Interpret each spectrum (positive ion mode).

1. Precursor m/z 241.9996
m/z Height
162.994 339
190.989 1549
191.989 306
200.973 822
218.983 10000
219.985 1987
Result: Likely inorganic or metal-containing ion. Confidence 0.80. Elutes at 0.9 min.

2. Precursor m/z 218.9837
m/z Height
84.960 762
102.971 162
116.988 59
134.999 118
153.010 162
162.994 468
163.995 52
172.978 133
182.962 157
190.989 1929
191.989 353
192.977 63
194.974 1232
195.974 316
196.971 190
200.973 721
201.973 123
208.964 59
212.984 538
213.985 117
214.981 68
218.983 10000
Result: Likely inorganic or metal-containing ion. A better scan would help confirm this. Confidence 0.75. Elutes at 0.9 min.

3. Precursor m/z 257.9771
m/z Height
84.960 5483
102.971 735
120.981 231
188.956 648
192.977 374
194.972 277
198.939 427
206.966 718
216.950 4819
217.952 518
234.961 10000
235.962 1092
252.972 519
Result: Likely inorganic or metal-containing ion. Confidence 0.80. Elutes at 0.9 min.

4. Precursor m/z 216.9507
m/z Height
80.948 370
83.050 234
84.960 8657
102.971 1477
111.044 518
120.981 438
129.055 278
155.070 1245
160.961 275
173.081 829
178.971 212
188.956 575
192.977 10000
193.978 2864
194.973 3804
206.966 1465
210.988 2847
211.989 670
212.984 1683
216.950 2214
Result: Likely inorganic or metal-containing ion. Confidence 0.80. Elutes at 0.9 min.

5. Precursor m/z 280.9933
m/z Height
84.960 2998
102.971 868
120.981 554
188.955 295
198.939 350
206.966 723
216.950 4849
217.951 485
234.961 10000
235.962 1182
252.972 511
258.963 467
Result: Likely inorganic or metal-containing ion. Confidence 0.80. Elutes at 0.9 min.

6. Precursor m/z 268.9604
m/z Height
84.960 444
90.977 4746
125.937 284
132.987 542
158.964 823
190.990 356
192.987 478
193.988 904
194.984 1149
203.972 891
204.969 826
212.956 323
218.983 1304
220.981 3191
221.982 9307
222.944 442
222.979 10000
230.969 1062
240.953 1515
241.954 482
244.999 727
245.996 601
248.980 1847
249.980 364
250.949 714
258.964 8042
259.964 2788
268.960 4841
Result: Likely inorganic or metal-containing ion. Confidence 0.80. Elutes at 0.9 min.

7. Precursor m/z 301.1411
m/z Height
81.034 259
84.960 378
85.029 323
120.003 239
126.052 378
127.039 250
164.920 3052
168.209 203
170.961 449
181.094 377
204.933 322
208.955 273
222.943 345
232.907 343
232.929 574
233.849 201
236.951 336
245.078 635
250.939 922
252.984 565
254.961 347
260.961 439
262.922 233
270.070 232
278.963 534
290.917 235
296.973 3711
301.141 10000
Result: Best ion formula, uncertain: C16H22NaO4+. Elutes at 0.9 min.

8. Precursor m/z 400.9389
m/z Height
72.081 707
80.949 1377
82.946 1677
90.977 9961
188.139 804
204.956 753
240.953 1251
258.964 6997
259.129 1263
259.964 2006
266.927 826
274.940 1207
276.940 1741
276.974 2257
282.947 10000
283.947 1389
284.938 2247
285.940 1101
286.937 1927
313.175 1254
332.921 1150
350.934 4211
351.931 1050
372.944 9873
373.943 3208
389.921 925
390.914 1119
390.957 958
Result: Likely inorganic or metal-containing ion. Confidence 0.80. Elutes at 0.9 min.

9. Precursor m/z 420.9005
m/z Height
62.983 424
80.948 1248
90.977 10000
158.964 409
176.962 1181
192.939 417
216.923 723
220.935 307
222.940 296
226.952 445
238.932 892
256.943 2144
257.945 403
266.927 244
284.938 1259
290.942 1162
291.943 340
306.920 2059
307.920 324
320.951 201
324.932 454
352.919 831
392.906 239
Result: Likely inorganic or metal-containing ion. Confidence 0.80. Elutes at 1.0 min.

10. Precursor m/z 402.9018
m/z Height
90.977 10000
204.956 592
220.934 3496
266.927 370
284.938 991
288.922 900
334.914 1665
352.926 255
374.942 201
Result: Likely inorganic or metal-containing ion. Confidence 0.80. Elutes at 1.0 min.

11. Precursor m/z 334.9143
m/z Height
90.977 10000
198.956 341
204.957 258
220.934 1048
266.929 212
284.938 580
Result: Likely inorganic or metal-containing ion. Confidence 0.80. Elutes at 1.0 min.

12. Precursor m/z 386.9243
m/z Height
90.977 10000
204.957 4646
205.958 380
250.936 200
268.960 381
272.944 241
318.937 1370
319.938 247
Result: Likely inorganic or metal-containing ion. Confidence 0.80. Elutes at 1.0 min.

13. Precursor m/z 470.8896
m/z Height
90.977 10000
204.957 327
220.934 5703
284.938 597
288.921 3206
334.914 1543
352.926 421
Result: Likely inorganic or metal-containing ion. Confidence 0.80. Elutes at 1.0 min.

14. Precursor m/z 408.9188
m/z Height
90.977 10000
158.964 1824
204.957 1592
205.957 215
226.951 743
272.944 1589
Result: Likely inorganic or metal-containing ion. Confidence 0.80. Elutes at 1.0 min.

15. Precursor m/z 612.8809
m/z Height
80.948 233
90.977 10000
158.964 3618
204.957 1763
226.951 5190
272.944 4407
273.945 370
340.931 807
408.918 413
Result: Likely inorganic or metal-containing ion. Confidence 0.80. Elutes at 1.0 min.

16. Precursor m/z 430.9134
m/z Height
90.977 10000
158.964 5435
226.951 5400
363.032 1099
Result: Probably not a sample metabolite as such: salt cluster ion, C6H6O12Na7+. Confidence 0.84. Elutes at 1.0 min.

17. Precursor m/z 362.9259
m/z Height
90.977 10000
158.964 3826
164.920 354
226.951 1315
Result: Probably not a sample metabolite as such: salt cluster ion, C5H5O10Na6+. Confidence 0.94. Elutes at 1.0 min.

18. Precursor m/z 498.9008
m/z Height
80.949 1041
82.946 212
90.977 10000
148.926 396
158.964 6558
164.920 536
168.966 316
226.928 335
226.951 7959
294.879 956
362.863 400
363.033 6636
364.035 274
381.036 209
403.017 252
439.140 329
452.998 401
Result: Probably not a sample metabolite as such: salt cluster ion, C7H3O10F6Na6+. Confidence 0.96. Elutes at 1.0 min.

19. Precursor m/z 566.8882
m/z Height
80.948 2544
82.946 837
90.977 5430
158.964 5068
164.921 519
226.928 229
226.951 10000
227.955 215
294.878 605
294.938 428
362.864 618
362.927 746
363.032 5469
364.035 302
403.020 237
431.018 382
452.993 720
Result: Likely inorganic or metal-containing ion. Confidence 0.80. Elutes at 1.0 min.

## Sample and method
Listed for the study as a whole: Synechococcus, environmental samples
Mass spectrometer: Q Exactive
Method: Pos mode, MS2
Dataset: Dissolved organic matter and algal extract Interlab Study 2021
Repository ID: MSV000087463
